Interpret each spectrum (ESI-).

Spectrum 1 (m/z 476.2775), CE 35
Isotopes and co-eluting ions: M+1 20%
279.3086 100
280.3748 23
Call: Tentative composition C23H43NO7P-. A better scan would help confirm this. Some main peaks are unassigned, so the spectrum may be mixed. Retention 4722 s.

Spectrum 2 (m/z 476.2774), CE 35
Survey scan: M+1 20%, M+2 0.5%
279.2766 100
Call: Tentative composition C23H43NO7P-. A better scan would help confirm this. Retention 4723 s.

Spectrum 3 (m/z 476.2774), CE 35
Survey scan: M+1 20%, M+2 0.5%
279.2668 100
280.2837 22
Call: Tentative composition C23H43NO7P-. A better scan would help confirm this. Retention 4724 s.

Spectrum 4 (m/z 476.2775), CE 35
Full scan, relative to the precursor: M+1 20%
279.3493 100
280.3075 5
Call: Tentative composition C23H43NO7P-. A better scan would help confirm this. Some main peaks are unassigned, so the spectrum may be mixed. Retention 4725 s.

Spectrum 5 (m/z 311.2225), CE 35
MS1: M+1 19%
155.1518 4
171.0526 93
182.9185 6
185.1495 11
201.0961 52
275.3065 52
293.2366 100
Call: Tentative composition C18H31O4-. Some main peaks are unassigned, so the spectrum may be mixed. Retention 4726 s.

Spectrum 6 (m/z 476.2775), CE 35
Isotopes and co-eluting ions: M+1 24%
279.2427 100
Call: The ion is C23H43NO7P-. A better scan would help confirm this. Retention 4780 s.

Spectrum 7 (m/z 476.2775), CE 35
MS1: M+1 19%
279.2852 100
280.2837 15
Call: The ion is C23H43NO7P-. A better scan would help confirm this. Some main peaks are unassigned, so the spectrum may be mixed. Retention 4783 s.

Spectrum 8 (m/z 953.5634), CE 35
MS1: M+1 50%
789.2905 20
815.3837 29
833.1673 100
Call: Tentative composition C46H87N2O14P2-. This ion alone may not settle the call. Some main peaks are unassigned, so the spectrum may be mixed. Retention 4793 s.

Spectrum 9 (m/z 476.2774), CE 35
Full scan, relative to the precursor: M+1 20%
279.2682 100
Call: A weak lead: LPE 18:2, C23H44NO7P, [M-H]-. A better scan would help confirm this. Confidence 0.67. Retention 4801 s.
Peaks: 279.2682 = C19H35O-

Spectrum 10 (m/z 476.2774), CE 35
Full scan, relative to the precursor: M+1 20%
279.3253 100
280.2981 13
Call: Tentative composition C23H43NO7P-. A better scan would help confirm this. Retention 4804 s.

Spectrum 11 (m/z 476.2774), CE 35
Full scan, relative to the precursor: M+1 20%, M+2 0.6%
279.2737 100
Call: Tentative composition C23H43NO7P-. A better scan would help confirm this. Retention 4806 s.

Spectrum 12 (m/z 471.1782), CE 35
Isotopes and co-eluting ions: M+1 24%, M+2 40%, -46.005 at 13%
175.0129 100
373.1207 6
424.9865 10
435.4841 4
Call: Candidate ion formulas, none certain: C24H27N2O8- (38% of fragment height). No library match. Retention 4812 s.

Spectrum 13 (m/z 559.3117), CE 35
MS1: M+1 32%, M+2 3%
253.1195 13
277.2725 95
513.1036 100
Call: Tentative composition C28H47O11-. A better scan would help confirm this. Some main peaks are unassigned, so the spectrum may be mixed. Retention 4822 s.

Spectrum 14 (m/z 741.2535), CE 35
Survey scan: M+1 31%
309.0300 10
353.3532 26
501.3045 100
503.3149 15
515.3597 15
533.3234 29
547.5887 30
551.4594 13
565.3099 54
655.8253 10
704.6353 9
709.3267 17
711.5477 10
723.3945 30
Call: Tentative composition C38H41N6O6S2-. A better scan would help confirm this. Retention 4876 s.

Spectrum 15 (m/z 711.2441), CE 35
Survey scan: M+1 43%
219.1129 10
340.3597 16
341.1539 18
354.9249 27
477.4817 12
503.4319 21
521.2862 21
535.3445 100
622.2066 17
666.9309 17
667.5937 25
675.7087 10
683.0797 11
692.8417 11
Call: Tentative composition C40H39O12-. Some main peaks are unassigned, so the spectrum may be mixed. Retention 4932 s.

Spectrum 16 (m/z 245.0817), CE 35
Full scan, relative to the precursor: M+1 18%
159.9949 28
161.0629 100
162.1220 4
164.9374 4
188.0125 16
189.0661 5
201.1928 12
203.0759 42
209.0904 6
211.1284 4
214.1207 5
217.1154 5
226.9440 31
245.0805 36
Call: Tentative composition C14H13O4-. Some main peaks are unassigned, so the spectrum may be mixed. Retention 4932 s.

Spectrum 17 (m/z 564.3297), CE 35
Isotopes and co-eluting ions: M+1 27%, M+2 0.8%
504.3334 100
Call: Tentative composition C27H51NO9P-. This ion alone may not settle the call. Retention 4951 s.

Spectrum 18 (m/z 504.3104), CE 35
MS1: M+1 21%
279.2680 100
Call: Tentative composition C25H47NO7P-. A better scan would help confirm this. Retention 4957 s.

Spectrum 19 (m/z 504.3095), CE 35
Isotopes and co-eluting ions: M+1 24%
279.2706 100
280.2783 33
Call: Formula: undetermined. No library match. Retention 4996 s.

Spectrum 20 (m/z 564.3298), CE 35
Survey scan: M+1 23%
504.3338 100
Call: Tentative composition C27H51NO9P-. This ion alone may not settle the call. Retention 5000 s.

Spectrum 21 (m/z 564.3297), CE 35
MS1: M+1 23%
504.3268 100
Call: Tentative composition C27H51NO9P-. This ion alone may not settle the call. Retention 5002 s.

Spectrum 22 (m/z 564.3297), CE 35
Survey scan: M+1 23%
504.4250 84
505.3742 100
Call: Tentative composition C27H51NO9P-. This ion alone may not settle the call. Some main peaks are unassigned, so the spectrum may be mixed. Retention 5002 s.

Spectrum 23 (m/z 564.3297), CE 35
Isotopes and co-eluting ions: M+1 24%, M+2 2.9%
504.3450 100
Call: A weak lead: LPC 18:2, C26H50NO7P, [M+HCOO]-. This ion alone may not settle the call. Confidence 0.68. Retention 5005 s.

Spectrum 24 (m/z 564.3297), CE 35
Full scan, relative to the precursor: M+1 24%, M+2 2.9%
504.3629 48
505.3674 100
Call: Tentative composition C27H51NO9P-. This ion alone may not settle the call. Some main peaks are unassigned, so the spectrum may be mixed. Retention 5005 s.

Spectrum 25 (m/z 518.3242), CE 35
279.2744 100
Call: Tentative composition C26H49NO7P-. Some main peaks are unassigned, so the spectrum may be mixed. The spectrum may be mixed. Retention 5015 s.

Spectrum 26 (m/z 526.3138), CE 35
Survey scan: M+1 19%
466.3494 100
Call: Tentative composition C24H49NO9P-. A better scan would help confirm this. Some main peaks are unassigned, so the spectrum may be mixed. Retention 5029 s.

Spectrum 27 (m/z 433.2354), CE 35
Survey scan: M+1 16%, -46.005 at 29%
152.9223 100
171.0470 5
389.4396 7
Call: Tentative composition C21H38O7P-. A better scan would help confirm this. Some main peaks are unassigned, so the spectrum may be mixed. Retention 5037 s.

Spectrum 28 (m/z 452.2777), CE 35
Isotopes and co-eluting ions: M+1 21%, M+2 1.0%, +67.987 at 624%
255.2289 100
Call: Tentative composition C21H43NO7P-. A better scan would help confirm this. Retention 5041 s.

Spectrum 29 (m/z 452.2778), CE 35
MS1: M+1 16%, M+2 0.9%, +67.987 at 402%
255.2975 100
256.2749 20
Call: Tentative composition C21H43NO7P-. A better scan would help confirm this. Retention 5044 s.

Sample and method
Listed for the study as a whole: Petroselinum crispum, blank sample
Mass spectrometer: LTQ-FT (Thermo Fisher Scientific)
Sample: tissue: root; cultivar: Paramount; organism: Petroselinum crispum; treatment: cultivation shelf grown, 34S labeled
Title: LC-MS analysis of parsley
Accession: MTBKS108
